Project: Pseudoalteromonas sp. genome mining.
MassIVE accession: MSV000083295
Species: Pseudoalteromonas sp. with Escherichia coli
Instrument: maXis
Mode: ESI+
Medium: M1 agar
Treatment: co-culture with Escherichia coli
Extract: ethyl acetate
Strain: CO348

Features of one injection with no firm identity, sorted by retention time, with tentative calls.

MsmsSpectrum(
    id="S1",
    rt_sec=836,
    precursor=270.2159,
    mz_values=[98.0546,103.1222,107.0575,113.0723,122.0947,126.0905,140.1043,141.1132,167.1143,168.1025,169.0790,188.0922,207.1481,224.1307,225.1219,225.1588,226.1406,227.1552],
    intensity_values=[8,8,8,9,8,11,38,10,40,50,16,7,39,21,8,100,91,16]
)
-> Ion formula probably C14H28N3O2+. Much of the strong signal is not assigned to this ion.

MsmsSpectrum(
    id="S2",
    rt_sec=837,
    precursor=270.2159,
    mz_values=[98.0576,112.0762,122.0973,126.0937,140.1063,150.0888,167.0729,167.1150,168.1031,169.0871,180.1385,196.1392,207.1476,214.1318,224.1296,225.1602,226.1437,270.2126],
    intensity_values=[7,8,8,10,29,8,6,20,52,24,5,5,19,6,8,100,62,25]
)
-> Ion formula probably C14H28N3O2+. Estimated probability 0.86.
Peak assignments: 225.1602 C12H21N2O2+ (C2H7N lost) | 207.1476 C12H19N2O+ (C2H9NO lost) | 180.1385 C11H18NO+ (C3H10N2O lost) | 168.1031 C9H14NO2+ | 140.1063 C8H14NO+ | 122.0973 C8H12N+ | 112.0762 C6H10NO+

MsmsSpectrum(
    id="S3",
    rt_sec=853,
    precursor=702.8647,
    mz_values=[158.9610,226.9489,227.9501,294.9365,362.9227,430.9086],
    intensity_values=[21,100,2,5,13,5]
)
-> Reads as salt cluster ion (C7H14O21P2Na9+). Estimated probability 0.82.

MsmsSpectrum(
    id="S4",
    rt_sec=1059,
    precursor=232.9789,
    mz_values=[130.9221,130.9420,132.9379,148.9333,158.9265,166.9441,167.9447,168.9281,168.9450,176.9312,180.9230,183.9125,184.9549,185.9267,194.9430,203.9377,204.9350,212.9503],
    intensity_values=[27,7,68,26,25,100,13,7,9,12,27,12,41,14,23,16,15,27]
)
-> Likely inorganic or metal-containing ion. Estimated probability 0.80.

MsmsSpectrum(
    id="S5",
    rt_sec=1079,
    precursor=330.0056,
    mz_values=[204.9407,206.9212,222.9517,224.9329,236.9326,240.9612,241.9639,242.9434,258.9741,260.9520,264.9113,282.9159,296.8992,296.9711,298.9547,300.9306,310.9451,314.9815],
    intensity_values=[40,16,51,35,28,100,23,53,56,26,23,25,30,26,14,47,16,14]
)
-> Likely inorganic or metal-containing ion. Estimated probability 0.80.

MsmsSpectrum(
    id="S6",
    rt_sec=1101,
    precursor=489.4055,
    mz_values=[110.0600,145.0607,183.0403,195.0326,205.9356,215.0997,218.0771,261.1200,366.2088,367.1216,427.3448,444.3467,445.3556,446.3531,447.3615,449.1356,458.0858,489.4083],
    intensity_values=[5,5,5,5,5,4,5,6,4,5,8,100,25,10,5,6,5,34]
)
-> Ion formula probably C30H53N2O3+. Estimated probability 0.57.
Peak assignments: 489.4083 precursor | 444.3467 C28H46NO3+ (C2H7N lost) | 145.0607 C5H9N2O3+ | 110.0600 C6H8NO+

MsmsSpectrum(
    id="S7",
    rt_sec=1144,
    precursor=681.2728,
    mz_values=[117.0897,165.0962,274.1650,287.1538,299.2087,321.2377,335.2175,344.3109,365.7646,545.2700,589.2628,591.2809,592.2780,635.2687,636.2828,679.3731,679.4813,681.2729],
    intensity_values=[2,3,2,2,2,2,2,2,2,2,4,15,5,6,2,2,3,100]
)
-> Ion formula probably C31H46NaO15+. Estimated probability 0.65.
Peak assignments: 681.2729 precursor | 635.2687 C30H44NaO13+ (CH2O2 lost) | 335.2175 C18H32NaO4+ | 321.2377 C18H34NaO3+ | 117.0897 C6H13O2+

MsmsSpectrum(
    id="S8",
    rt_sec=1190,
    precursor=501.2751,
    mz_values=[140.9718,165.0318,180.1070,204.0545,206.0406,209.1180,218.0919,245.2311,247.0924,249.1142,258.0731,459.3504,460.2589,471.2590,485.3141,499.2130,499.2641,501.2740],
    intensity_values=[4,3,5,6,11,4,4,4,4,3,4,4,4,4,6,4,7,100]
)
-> Adavosertib, C=CCn1c(=O)c2cnc(Nc3ccc(N4CCN(C)CC4)cc3)nc2n1-c1cccc(C(C)(C)O)n1; C27H32N8O2, [M+H]+. No standard was run. A better scan would help confirm this. Estimated probability 0.93.
Peak assignments: 501.2740 precursor | 471.2590 C26H31N8O+ (CH2O lost) | 258.0731 C10H8N7O2+ | 249.1142 C15H13N4+ | 247.0924 C10H11N6O2+ | 218.0919 C11H12N3O2+
Structure candidates for C27H32N8O2 [M+H]+, most likely first: Adavosertib, C=CCn1c(=O)c2cnc(Nc3ccc(N4CCN(C)CC4)cc3)nc2n1-c1cccc(C(C)(C)O)n1 0.93 | other 0.07

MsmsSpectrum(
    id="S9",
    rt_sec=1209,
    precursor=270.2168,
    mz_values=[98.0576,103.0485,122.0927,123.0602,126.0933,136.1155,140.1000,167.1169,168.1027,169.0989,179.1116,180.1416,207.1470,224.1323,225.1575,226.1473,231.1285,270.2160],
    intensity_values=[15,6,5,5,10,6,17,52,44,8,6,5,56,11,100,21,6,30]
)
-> Ion formula probably C14H28N3O2+. Estimated probability 0.86.
Peak assignments: 270.2160 precursor | 225.1575 C12H21N2O2+ (C2H7N lost) | 207.1470 C12H19N2O+ (C2H9NO lost) | 169.0989 C8H13N2O2+ | 168.1027 C9H14NO2+ | 167.1169 C9H15N2O+ | 122.0927 C3H12N3O2+ | 103.0485 C3H7N2O2+
